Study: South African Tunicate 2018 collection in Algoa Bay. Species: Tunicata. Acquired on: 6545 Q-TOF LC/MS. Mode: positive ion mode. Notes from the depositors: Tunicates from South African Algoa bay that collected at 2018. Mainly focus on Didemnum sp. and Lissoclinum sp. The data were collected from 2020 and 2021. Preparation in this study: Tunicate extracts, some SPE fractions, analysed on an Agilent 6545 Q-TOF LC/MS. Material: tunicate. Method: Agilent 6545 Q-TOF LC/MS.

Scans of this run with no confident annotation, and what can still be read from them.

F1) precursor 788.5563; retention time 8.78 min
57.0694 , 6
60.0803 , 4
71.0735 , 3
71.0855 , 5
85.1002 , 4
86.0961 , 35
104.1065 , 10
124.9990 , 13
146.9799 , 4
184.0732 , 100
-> Tentative composition C44H80NNaO7P+. Class: Glycerophospholipids. Confidence 0.89.
Fragment ions: 57.0694: C4H9+ | 60.0803: C3H10N+ | 71.0855: C5H11+ | 85.1002: C6H13+ | 86.0961: C5H12N+ | 104.1065: C5H14NO+

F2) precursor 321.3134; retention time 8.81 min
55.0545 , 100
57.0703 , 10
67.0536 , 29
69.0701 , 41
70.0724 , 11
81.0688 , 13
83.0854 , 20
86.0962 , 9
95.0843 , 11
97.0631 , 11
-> Tentative composition C22H41O+. This scan alone may not settle the call. Confidence 0.73.
Fragment ions: 55.0545: C4H7+ | 57.0703: C4H9+ | 67.0536: C5H7+ | 69.0701: C5H9+ | 83.0854: C6H11+

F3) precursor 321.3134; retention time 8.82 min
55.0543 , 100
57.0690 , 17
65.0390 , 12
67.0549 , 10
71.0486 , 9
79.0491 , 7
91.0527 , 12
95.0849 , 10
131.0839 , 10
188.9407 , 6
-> Tentative composition C22H41O+. This scan alone may not settle the call. Confidence 0.73.
Fragment ions: 55.0543: C4H7+ | 57.0690: C4H9+ | 65.0390: C5H5+ | 67.0549: C5H7+ | 71.0486: C4H7O+ | 95.0849: C7H11+

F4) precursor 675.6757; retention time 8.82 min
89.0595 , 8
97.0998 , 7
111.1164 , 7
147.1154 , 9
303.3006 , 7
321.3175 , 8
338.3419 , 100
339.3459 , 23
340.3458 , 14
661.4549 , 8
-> Tentative composition C44H87N2O2+. Confidence 0.57.
Fragment ions: 111.1164: C8H15+ | 303.3006: C17H39N2O2+ | 338.3419: C22H44NO+

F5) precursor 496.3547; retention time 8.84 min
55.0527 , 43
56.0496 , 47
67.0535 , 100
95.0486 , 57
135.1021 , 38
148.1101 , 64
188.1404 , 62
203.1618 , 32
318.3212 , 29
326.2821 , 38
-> Fragments with one fitting formula: 135.1021 C6H15O3+, 67.0535 C5H7+, 56.0496 C3H6N+. No formula scored well. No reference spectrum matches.

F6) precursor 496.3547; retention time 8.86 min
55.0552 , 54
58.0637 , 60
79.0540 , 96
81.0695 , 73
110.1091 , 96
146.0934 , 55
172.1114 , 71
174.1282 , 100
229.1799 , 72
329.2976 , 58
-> Fragments with one fitting formula: 174.1282 C12H16N+, 172.1114 C12H14N+, 81.0695 C6H9+, 79.0540 C6H7+. No formula scored well. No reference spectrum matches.

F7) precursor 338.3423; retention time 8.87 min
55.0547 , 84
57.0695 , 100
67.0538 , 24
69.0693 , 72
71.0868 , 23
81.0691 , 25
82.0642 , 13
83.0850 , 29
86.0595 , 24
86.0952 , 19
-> Likely formula C22H43NO ([M+H]+, ion C22H44NO+). Confidence 0.78.
Fragment ions: 55.0547: C4H7+ | 57.0695: C4H9+ | 67.0538: C5H7+ | 69.0693: C5H9+ | 81.0691: C6H9+ | 82.0642: C5H8N+ | 83.0850: C6H11+ | 86.0595: C4H8NO+

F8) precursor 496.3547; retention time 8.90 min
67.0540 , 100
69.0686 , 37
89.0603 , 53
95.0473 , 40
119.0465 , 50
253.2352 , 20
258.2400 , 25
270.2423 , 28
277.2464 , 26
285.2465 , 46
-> Fragments with one fitting formula: 89.0603 C4H9O2+, 67.0540 C5H7+. No formula scored well. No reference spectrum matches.

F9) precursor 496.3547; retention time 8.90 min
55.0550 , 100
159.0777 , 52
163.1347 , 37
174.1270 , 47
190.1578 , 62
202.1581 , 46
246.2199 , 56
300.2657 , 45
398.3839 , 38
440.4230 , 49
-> Fragments with one fitting formula: 174.1270 C12H16N+, 55.0550 C4H7+. No formula scored well. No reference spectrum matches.

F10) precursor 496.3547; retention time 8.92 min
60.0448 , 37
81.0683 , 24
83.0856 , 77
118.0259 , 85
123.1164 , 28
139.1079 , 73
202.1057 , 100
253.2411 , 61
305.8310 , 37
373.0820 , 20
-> Fragments with one fitting formula: 123.1164 C9H15+, 83.0856 C6H11+, 60.0448 C2H6NO+. No formula scored well. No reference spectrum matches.

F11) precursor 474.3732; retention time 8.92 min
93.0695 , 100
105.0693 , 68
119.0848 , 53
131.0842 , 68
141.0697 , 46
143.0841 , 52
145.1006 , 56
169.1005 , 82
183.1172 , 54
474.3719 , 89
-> Candidate ion formulas, none certain: C33H48NO+, score 0.67. Under C33H48NO+: main product ions: 183.1172 C14H15+, 169.1005 C13H13+, 145.1006 C11H13+, 141.0697 C11H9+, 119.0848 C9H11+, 105.0693 C8H9+, 93.0695 C7H9+. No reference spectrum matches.

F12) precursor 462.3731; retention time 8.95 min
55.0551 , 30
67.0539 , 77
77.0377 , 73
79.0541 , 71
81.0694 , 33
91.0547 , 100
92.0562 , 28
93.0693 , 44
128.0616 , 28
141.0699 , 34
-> Candidate ion formulas, none certain: C32H48NO+, score 0.76. Top candidate: [M+H]+ of C32H47NO. Under C32H48NO+: assigned ions: 141.0699 C11H9+, 93.0693 C7H9+, 91.0547 C7H7+, 81.0694 C6H9+, 79.0541 C6H7+, 77.0377 C6H5+, 67.0539 C5H7+, 55.0551 C4H7+. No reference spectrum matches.

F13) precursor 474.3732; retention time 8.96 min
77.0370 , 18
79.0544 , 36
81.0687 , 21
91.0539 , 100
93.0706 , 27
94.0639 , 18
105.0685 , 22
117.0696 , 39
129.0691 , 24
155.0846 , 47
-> Tentative composition C33H48NO+. Confidence 0.54.
Fragment ions: 79.0544: C6H7+ | 91.0539: C7H7+ | 93.0706: C7H9+ | 117.0696: C9H9+ | 129.0691: C10H9+ | 155.0846: C12H11+

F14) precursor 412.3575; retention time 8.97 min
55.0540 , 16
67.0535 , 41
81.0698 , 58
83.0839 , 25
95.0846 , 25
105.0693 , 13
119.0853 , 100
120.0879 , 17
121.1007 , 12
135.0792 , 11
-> Tentative composition C28H46NO+. Confidence 0.90.
Fragment ions: 55.0540: C4H7+ | 67.0535: C5H7+ | 81.0698: C6H9+ | 95.0846: C7H11+ | 105.0693: C8H9+ | 119.0853: C9H11+ | 121.1007: C9H13+

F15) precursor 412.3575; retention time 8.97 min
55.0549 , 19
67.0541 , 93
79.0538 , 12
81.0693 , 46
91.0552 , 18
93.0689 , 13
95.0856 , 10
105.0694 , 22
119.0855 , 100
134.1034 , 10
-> Tentative composition C28H46NO+. Confidence 0.90.
Fragment ions: 55.0549: C4H7+ | 67.0541: C5H7+ | 79.0538: C6H7+ | 81.0693: C6H9+ | 93.0689: C7H9+ | 95.0856: C7H11+ | 105.0694: C8H9+ | 119.0855: C9H11+

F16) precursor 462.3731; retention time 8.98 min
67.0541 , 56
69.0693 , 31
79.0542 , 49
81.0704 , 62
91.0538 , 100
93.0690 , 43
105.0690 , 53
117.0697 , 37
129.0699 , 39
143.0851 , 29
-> Candidate ion formulas, none certain: C32H48NO+, score 0.77. Top candidate: [M+H]+ of C32H47NO. Under C32H48NO+: main product ions: 143.0851 C11H11+, 129.0699 C10H9+, 117.0697 C9H9+, 105.0690 C8H9+, 93.0690 C7H9+, 91.0538 C7H7+, 81.0704 C6H9+, 79.0542 C6H7+, 69.0693 C5H9+, 67.0541 C5H7+. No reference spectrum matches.

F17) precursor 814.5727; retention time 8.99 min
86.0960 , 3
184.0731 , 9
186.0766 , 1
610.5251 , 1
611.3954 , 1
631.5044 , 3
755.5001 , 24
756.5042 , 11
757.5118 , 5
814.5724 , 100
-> Probably PC O-38:6, C46H82NO7P, as [M+Na]+. Confidence 0.75.
Fragment ions: 86.0960: C5H12N+ | 755.5001: C43H73NaO7P+ loss of C3H9N | 757.5118: C43H75NaO7P+ loss of C3H7N | 814.5724: C46H82NNaO7P+ precursor

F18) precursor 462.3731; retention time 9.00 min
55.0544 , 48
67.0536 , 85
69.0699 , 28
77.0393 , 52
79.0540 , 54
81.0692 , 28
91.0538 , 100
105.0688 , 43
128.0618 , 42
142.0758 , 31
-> Candidate ion formulas, none certain: C32H48NO+, score 0.69. Top candidate: [M+H]+ of C32H47NO. Under C32H48NO+: fragment formulas: 91.0538 C7H7+, 81.0692 C6H9+, 79.0540 C6H7+, 77.0393 C6H5+, 69.0699 C5H9+, 67.0536 C5H7+, 55.0544 C4H7+. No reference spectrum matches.

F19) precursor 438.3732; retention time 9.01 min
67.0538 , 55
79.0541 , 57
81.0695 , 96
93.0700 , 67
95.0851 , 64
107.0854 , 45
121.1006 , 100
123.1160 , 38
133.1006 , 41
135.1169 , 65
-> Likely formula C30H47NO ([M+H]+, ion C30H48NO+). Confidence 0.77.
Fragment ions: 67.0538: C5H7+ | 79.0541: C6H7+ | 81.0695: C6H9+ | 93.0700: C7H9+ | 95.0851: C7H11+ | 107.0854: C8H11+ | 121.1006: C9H13+ | 123.1160: C9H15+ | 133.1006: C10H13+ | 135.1169: C10H15+

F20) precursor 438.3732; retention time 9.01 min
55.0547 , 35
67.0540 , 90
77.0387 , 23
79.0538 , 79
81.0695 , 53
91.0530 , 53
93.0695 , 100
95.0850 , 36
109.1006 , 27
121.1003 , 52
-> Tentative composition C30H48NO+. Confidence 0.63.
Fragment ions: 55.0547: C4H7+ | 67.0540: C5H7+ | 77.0387: C6H5+ | 79.0538: C6H7+ | 81.0695: C6H9+ | 93.0695: C7H9+ | 95.0850: C7H11+ | 109.1006: C8H13+ | 121.1003: C9H13+

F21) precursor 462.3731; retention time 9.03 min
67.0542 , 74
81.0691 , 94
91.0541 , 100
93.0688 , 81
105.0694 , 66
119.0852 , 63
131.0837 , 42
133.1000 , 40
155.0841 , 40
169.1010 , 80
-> Fragments with one fitting formula: 169.1010 C13H13+, 119.0852 C9H11+, 105.0694 C8H9+, 91.0541 C7H7+, 81.0691 C6H9+, 67.0542 C5H7+. No formula scored well. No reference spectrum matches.

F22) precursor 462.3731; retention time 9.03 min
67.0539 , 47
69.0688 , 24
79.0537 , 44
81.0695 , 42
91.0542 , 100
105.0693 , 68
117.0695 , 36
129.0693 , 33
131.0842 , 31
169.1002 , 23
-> Candidate ion formulas, none certain: C32H48NO+, score 0.79. Top candidate: [M+H]+ of C32H47NO. Under C32H48NO+: peaks explained: 169.1002 C13H13+, 129.0693 C10H9+, 117.0695 C9H9+, 105.0693 C8H9+, 91.0542 C7H7+, 81.0695 C6H9+, 79.0537 C6H7+, 69.0688 C5H9+, 67.0539 C5H7+. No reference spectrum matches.

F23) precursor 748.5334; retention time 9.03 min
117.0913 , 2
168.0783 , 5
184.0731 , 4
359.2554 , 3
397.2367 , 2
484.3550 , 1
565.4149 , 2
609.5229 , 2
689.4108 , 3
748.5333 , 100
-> Fragments with one fitting formula: 117.0913 C6H13O2+. No formula scored well. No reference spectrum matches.

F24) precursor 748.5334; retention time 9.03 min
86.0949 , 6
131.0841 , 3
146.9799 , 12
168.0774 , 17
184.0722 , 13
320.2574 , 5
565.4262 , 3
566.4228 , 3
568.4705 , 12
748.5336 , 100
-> Mass differences fit C6H12O6 to 568.4705. No formula scored well. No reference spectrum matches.

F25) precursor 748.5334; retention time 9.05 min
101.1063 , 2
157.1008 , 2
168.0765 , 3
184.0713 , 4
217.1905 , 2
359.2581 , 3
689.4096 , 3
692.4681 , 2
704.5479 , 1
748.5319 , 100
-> Mass differences fit C4H8 to 692.4681. Fragments with one fitting formula: 168.0765 C7H10N3O2+, 157.1008 C12H13+. No formula scored well. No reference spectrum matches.

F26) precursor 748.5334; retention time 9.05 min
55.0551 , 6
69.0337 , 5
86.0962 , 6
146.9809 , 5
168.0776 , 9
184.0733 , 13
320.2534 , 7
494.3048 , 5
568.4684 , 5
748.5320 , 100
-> Mass differences fit C6H12O6 to 568.4684. Fragments with one fitting formula: 86.0962 C5H12N+, 69.0337 C4H5O+, 55.0551 C4H7+. No formula scored well. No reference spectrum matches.

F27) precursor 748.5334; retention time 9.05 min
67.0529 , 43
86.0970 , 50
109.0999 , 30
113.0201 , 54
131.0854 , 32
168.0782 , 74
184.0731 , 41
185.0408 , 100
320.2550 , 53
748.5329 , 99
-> Fragments with one fitting formula: 131.0854 C10H11+, 86.0970 C5H12N+. No formula scored well. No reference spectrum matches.

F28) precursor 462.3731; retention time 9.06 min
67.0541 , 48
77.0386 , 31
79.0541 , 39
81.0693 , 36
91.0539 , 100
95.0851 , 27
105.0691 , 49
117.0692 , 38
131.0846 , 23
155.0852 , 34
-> Candidate ion formulas, none certain: C32H48NO+, score 0.75. Top candidate: [M+H]+ of C32H47NO. Under C32H48NO+: peaks explained: 155.0852 C12H11+, 131.0846 C10H11+, 117.0692 C9H9+, 105.0691 C8H9+, 95.0851 C7H11+, 91.0539 C7H7+, 81.0693 C6H9+, 79.0541 C6H7+, 77.0386 C6H5+, 67.0541 C5H7+. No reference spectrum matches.

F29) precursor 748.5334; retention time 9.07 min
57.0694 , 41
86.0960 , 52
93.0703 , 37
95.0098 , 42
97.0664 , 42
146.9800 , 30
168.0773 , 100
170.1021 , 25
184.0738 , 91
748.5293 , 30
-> Fragments with one fitting formula: 93.0703 C7H9+, 86.0960 C5H12N+, 57.0694 C4H9+. No formula scored well. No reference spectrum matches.

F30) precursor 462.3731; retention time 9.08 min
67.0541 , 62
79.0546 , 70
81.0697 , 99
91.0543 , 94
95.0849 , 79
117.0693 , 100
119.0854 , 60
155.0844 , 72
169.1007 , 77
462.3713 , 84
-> Candidate ion formulas, none certain: C32H48NO+, score 0.79. Top candidate: [M+H]+ of C32H47NO. Under C32H48NO+: peaks explained: 169.1007 C13H13+, 155.0844 C12H11+, 119.0854 C9H11+, 117.0693 C9H9+, 95.0849 C7H11+, 91.0543 C7H7+, 81.0697 C6H9+, 79.0546 C6H7+, 67.0541 C5H7+. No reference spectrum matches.

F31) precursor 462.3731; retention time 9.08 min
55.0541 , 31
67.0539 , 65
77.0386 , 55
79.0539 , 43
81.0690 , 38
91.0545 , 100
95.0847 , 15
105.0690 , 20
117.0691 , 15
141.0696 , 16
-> Candidate ion formulas, none certain: C32H48NO+, score 0.81. Top candidate: [M+H]+ of C32H47NO. Under C32H48NO+: main product ions: 141.0696 C11H9+, 117.0691 C9H9+, 105.0690 C8H9+, 95.0847 C7H11+, 91.0545 C7H7+, 81.0690 C6H9+, 79.0539 C6H7+, 77.0386 C6H5+, 67.0539 C5H7+, 55.0541 C4H7+. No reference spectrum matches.

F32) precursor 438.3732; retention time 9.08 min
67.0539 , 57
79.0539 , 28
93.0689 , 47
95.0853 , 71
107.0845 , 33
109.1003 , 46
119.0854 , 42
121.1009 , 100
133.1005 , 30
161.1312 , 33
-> Tentative composition C30H48NO+. Confidence 0.84.
Fragment ions: 67.0539: C5H7+ | 79.0539: C6H7+ | 93.0689: C7H9+ | 95.0853: C7H11+ | 107.0845: C8H11+ | 109.1003: C8H13+ | 119.0854: C9H11+ | 121.1009: C9H13+ | 133.1005: C10H13+

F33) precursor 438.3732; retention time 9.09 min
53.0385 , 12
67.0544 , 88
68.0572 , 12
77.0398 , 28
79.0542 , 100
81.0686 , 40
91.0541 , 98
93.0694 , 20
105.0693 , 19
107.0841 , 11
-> Tentative composition C30H48NO+. Confidence 0.63.
Fragment ions: 53.0385: C4H5+ | 67.0544: C5H7+ | 79.0542: C6H7+ | 91.0541: C7H7+ | 93.0694: C7H9+ | 105.0693: C8H9+

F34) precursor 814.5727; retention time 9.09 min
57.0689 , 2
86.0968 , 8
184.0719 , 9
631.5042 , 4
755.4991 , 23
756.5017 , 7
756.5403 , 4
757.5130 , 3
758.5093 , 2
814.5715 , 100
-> Probably PC O-38:6, C46H82NO7P, as [M+Na]+. Confidence 0.76.
Fragment ions: 57.0689: C4H9+ | 86.0968: C5H12N+ | 184.0719: C9H12O4+• | 755.4991: C43H73NaO7P+ loss of C3H9N | 756.5403: C44H78NaO6P+• | 757.5130: C43H75NaO7P+ loss of C3H7N | 758.5093: C42H74NNaO7P+ loss of C4H8 | 814.5715: C46H82NNaO7P+ precursor
